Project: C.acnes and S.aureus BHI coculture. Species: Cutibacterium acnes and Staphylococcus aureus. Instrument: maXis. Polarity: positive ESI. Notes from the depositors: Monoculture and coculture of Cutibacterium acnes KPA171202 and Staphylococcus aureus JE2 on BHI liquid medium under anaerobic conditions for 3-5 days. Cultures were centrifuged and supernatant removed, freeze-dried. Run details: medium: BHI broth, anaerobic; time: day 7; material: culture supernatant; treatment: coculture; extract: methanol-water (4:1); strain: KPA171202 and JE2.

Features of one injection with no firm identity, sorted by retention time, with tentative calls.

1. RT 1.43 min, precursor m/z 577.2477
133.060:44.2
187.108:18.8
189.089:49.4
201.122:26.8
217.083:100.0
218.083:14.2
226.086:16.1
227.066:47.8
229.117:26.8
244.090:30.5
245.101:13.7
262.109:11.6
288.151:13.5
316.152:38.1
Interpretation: C22H37N6O12+; most likely C22H36N6O12 as [M+H]+. No structure assigned.
Annotated peaks: 288.151 C7H22N5O7+; 244.090 C7H12N6O4+•; 229.117 C10H17N2O4+; 227.066 C10H7N6O+; 226.086 C14H12NO2+; 218.083 C15H10N2+•; 217.083 C9H9N6O+; 201.122 C9H17N2O3+; 189.089 C10H11N3O+•; 133.060 C4H9N2O3+

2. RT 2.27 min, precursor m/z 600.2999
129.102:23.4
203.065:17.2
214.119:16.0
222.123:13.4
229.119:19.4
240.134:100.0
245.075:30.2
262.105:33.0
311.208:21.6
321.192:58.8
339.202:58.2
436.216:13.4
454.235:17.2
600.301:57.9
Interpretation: Fragments with one fitting formula: 129.102 C6H13N2O+.

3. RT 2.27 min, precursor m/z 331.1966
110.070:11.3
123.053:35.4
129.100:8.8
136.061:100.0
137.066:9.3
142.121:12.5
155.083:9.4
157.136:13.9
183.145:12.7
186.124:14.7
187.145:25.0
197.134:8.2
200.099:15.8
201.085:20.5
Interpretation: Tentative composition C14H27N4O5+. This scan alone may not settle the call.

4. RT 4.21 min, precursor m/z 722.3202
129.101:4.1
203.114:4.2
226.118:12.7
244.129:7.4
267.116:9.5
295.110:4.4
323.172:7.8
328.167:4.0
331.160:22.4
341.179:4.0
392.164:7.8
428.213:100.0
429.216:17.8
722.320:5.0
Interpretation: Tentative composition C32H48N7O10S+.
Ranked candidates for C32H47N7O10S [M+H]+: CS(=O)CCC(N)C(=O)NC(Cc1ccccc1)C(=O)N1CCCC1C(=O)N1CCCC1C(=O)NC(CCC(N)=O)C(=O)NC(CO)C(=O)O (in silico) 10%; other 90%
Annotated peaks: 722.320 C32H48N7O10S+ (precursor); 428.213 C18H30N5O7+; 331.160 C13H23N4O6+; 226.118 C10H16N3O3+; 203.114 C7H15N4O3+

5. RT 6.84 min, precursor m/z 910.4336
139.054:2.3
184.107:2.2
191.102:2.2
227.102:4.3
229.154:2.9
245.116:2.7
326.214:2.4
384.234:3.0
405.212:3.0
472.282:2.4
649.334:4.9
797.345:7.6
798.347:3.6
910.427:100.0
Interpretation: Fragments with one fitting formula: 139.054 C11H7+.
